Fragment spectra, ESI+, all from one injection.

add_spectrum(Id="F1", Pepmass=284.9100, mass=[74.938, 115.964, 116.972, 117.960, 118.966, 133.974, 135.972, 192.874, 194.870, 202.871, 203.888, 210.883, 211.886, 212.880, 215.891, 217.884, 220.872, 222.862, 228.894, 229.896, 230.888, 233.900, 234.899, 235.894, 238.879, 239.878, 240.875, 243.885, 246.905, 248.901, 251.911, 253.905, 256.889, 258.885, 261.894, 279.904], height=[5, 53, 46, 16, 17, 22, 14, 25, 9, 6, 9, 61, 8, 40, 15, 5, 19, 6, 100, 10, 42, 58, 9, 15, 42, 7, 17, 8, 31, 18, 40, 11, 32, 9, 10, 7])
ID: Reads as inorganic or metal-containing ion. Retention 10.9 min.

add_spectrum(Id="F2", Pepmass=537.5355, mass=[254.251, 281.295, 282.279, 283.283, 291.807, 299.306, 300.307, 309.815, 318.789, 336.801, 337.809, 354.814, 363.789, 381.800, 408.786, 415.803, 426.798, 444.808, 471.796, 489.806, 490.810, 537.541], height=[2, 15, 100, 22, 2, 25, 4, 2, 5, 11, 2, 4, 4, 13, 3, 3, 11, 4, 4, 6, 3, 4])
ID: [M+H]+ of C34H68N2O2; a weak lead is N-[2-(hexadecanoylamino)ethyl]hexadecanamide, CCCCCCCCCCCCCCCC(=O)NCCNC(=O)CCCCCCCCCCCCCCC or something close to it. A better scan would help confirm this. Retention 11.3 min.
Structure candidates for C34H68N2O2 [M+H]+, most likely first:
- N-[2-(hexadecanoylamino)ethyl]hexadecanamide, CCCCCCCCCCCCCCCC(=O)NCCNC(=O)CCCCCCCCCCCCCCC 53%
- none of these 47%
Fragment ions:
- 537.541 precursor
- 299.306 C18H39N2O+
- 282.279 C18H36NO+
- 281.295 C18H37N2+

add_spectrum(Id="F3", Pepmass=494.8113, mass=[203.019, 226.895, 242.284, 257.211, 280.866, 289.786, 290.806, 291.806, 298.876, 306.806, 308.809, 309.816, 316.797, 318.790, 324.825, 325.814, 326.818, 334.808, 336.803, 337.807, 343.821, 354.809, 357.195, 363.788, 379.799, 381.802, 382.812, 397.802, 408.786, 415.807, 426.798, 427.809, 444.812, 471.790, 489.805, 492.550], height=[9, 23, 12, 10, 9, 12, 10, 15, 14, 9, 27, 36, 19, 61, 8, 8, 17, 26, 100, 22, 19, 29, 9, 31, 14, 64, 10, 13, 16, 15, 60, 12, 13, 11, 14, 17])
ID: Reads as inorganic or metal-containing ion. Retention 10.7 min.

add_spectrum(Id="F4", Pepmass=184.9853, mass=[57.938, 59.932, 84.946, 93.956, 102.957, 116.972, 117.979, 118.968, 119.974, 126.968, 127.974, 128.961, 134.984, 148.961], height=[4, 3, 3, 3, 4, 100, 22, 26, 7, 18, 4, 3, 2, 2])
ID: Reads as inorganic or metal-containing ion. Retention 11.3 min.

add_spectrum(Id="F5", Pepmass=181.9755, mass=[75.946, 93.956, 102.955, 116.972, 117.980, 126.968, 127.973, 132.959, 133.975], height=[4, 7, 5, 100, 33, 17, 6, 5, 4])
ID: Reads as inorganic or metal-containing ion. Retention 11.1 min.

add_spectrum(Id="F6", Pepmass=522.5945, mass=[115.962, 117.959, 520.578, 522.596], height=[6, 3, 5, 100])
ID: Tentative composition C36H76N+. Retention 11.2 min.

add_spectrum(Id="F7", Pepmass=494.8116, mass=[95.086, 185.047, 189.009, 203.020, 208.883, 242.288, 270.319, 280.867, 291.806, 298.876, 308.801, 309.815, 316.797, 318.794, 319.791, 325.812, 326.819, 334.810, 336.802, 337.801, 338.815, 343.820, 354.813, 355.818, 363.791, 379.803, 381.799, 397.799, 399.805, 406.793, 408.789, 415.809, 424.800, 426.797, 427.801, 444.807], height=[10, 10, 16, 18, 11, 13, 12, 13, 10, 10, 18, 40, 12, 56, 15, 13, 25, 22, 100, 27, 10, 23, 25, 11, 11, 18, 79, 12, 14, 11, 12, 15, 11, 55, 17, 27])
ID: Reads as inorganic or metal-containing ion. Retention 11.1 min.

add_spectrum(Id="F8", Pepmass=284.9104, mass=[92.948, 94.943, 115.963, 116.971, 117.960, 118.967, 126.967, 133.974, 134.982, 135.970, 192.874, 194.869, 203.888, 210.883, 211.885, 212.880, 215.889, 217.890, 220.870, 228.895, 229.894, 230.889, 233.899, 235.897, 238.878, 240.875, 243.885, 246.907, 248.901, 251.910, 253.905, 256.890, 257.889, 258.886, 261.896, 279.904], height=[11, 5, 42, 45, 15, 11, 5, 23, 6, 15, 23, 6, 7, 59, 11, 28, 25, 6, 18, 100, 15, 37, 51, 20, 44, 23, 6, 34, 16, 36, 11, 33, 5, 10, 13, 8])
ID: Reads as inorganic or metal-containing ion. Retention 11.5 min.

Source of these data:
Acquired on: maXis
Study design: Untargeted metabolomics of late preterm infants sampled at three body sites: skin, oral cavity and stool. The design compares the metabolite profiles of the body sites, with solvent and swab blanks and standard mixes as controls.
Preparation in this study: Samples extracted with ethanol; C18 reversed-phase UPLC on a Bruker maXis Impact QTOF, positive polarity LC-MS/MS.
Sample metadata: method: C18 RP-UPLC maXis Impact positive mode; material: standard mix; run type: standard
Tags: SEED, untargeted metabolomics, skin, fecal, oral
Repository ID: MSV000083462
